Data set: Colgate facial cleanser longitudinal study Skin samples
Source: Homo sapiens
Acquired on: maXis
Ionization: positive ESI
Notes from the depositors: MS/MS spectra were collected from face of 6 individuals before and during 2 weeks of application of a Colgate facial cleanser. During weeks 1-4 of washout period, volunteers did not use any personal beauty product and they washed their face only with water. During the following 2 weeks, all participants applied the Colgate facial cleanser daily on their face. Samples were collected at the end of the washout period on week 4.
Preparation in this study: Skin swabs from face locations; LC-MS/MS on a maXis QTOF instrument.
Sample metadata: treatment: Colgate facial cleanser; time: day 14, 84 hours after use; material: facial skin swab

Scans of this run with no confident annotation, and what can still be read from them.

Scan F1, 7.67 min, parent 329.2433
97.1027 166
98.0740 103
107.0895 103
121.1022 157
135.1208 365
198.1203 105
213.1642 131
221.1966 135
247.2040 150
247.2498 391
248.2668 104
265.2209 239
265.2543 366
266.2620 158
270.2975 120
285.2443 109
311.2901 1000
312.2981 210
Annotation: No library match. Formula: undetermined. Fragments with one fitting formula: 121.1022 C9H13+.

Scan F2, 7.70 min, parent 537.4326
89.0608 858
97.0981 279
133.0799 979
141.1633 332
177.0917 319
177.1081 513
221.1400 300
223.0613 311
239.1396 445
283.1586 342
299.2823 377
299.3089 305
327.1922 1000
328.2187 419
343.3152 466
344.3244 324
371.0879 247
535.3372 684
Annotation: The ion is C29H61O8+. A better scan would help confirm this. Some main peaks are unassigned, so the spectrum may be mixed.

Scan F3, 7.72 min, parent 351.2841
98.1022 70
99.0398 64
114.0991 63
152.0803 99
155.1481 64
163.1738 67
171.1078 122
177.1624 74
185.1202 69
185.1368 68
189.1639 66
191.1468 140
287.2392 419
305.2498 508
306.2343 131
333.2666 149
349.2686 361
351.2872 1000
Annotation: Best ion formula, uncertain: C20H40NaO3+. This ion alone may not settle the call. Some main peaks are unassigned, so the spectrum may be mixed.

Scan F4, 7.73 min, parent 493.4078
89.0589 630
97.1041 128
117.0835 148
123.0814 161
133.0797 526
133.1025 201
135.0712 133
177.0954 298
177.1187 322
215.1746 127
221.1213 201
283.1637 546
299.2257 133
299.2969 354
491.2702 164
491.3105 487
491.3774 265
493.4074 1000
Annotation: Best ion formula, uncertain: C27H57O7+. A better scan would help confirm this. Some main peaks are unassigned, so the spectrum may be mixed.

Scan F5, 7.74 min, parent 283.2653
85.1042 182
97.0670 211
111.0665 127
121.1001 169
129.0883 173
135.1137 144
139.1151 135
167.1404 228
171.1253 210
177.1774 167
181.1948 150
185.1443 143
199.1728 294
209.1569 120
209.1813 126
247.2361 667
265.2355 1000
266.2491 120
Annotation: Best ion formula, uncertain: C18H35O2+. A better scan would help confirm this. Some main peaks are unassigned, so the spectrum may be mixed.

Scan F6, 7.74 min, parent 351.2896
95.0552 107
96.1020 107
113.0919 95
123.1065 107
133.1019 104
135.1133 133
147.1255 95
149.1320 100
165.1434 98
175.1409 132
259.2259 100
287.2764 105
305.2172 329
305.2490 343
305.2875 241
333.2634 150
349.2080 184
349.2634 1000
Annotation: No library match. Formula: undetermined. Mass differences fit C2H6O to 305.2490. Fragments with one fitting formula: 149.1320 C11H17+, 133.1019 C10H13+.

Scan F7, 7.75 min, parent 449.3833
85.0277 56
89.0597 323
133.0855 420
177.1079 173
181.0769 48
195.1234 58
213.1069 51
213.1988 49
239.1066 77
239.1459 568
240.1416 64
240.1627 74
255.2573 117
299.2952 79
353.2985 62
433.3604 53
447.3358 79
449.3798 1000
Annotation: Likely formula C25H52O6 ([M+H]+, ion C25H53O6+).

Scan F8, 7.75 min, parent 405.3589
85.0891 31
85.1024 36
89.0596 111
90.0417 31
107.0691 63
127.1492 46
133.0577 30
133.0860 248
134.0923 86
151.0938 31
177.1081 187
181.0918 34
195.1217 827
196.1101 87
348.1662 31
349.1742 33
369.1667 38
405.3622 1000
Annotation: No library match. Formula candidates: C23H49O5+ (score 0.23, explains 52%). Fragments with one fitting formula: 127.1492 C9H19+, 107.0691 C4H11O3+, 89.0596 C4H9O2+.

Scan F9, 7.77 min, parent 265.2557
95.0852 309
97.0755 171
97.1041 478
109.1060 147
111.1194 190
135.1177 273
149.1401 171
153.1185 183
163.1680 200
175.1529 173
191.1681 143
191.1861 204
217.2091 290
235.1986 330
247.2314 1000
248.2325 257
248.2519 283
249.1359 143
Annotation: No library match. Formula: undetermined. Fragments with one fitting formula: 135.1177 C10H15+.

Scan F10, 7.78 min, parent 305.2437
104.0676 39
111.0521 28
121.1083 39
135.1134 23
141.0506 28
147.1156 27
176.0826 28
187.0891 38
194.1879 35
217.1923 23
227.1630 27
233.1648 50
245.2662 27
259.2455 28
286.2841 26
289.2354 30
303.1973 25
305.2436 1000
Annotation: The ion is C18H34NaO2+. This ion alone may not settle the call.

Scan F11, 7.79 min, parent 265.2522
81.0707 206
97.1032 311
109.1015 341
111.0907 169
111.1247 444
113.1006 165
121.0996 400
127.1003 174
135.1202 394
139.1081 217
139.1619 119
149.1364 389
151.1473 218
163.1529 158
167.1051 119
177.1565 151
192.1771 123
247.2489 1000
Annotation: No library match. Formula: undetermined. Fragments with one fitting formula: 109.1015 C8H13+, 81.0707 C6H9+.

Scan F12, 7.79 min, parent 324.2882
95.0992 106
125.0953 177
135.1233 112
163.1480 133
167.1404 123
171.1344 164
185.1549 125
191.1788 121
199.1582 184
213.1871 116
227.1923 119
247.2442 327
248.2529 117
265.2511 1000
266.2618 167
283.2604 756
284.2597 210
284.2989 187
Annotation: Best ion formula, uncertain: C20H38NO2+. (p = 0.84).
Assigned peaks: 284.2597 C17H34NO2+ loss of C3H4 | 283.2604 C18H35O2+ loss of C2H3N | 265.2511 C18H33O+ loss of C2H5NO | 191.1788 C14H23+ | 163.1480 C12H19+ | 125.0953 C8H13O+

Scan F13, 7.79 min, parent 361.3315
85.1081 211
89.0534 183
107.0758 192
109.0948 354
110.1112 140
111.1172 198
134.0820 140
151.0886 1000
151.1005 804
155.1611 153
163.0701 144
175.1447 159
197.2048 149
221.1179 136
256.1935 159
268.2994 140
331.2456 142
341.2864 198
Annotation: Best ion formula, uncertain: C21H45O4+. A better scan would help confirm this. Some main peaks are unassigned, so the spectrum may be mixed.

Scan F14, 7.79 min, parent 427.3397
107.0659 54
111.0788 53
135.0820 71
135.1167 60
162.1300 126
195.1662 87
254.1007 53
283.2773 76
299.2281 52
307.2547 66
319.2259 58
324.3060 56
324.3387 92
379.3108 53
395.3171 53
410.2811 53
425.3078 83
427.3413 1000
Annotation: Best ion formula, uncertain: C23H48NaO5+. This ion alone may not settle the call.

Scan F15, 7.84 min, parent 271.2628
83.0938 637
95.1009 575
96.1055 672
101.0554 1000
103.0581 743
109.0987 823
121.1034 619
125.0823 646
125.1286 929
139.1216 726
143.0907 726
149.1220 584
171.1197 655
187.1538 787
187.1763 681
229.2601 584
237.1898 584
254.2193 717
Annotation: The ion is C17H35O2+. A better scan would help confirm this.

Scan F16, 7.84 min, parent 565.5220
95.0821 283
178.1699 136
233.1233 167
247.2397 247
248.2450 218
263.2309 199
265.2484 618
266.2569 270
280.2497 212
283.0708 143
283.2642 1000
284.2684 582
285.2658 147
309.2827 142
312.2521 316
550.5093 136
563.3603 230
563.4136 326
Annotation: The ion is C36H69O4+. A better scan would help confirm this. Some main peaks are unassigned, so the spectrum may be mixed.

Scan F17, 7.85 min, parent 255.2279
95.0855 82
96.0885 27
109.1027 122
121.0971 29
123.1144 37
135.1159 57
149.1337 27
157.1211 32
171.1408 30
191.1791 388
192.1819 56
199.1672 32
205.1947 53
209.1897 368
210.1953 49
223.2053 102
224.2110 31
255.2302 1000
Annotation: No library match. Formula: undetermined.

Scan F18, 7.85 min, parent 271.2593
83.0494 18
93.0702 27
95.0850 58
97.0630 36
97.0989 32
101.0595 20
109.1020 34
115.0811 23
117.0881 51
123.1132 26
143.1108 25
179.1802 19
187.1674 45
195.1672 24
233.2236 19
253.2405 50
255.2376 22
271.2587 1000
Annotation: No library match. Formula: undetermined.

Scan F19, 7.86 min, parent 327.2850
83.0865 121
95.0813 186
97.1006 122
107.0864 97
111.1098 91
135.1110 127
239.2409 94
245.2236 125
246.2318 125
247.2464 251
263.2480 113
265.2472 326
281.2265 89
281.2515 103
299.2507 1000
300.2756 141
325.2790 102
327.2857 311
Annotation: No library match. Formula: undetermined. Mass differences fit HCN to 300.2756. Fragments with one fitting formula: 107.0864 C8H11+, 97.1006 C7H13+, 83.0865 C6H11+.

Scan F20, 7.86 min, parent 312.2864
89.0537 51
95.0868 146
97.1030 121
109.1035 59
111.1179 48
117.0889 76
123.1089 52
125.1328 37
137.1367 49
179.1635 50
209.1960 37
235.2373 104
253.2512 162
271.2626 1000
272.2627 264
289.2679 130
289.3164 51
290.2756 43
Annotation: The ion is C19H38NO2+. A better scan would help confirm this. (p = 0.92).
Assigned peaks: 271.2626 C17H35O2+ loss of C2H3N | 253.2512 C17H33O+ loss of C2H5NO | 111.1179 C8H15+

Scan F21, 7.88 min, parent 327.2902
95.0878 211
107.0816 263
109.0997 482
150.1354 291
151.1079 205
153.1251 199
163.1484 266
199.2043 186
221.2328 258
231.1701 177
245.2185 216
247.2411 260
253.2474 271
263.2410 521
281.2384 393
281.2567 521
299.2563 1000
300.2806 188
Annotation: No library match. Formula: undetermined. Mass differences fit HCN to 300.2806.

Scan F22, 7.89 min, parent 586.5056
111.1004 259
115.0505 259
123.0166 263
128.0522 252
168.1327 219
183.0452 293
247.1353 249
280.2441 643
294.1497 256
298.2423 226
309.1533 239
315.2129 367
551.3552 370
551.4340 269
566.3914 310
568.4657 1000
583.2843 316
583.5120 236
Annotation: Best ion formula, uncertain: C34H68NO6+. A better scan would help confirm this. Some main peaks are unassigned, so the spectrum may be mixed.

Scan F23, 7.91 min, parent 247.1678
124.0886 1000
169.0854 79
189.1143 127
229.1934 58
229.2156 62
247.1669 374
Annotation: The ion is C12H19N6+. A better scan would help confirm this. Some main peaks are unassigned, so the spectrum may be mixed.

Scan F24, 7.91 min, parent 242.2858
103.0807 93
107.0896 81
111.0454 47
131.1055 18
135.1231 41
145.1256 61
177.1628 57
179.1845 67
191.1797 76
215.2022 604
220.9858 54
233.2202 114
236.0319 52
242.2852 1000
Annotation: Best ion formula, uncertain: C16H36N+. A better scan would help confirm this.

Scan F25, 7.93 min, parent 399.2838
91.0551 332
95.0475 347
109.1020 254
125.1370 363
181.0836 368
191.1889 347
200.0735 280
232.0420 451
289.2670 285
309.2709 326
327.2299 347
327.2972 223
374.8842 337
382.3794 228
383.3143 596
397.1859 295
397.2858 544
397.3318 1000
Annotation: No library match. Formula: undetermined. Fragments with one fitting formula: 109.1020 C8H13+, 91.0551 C7H7+.
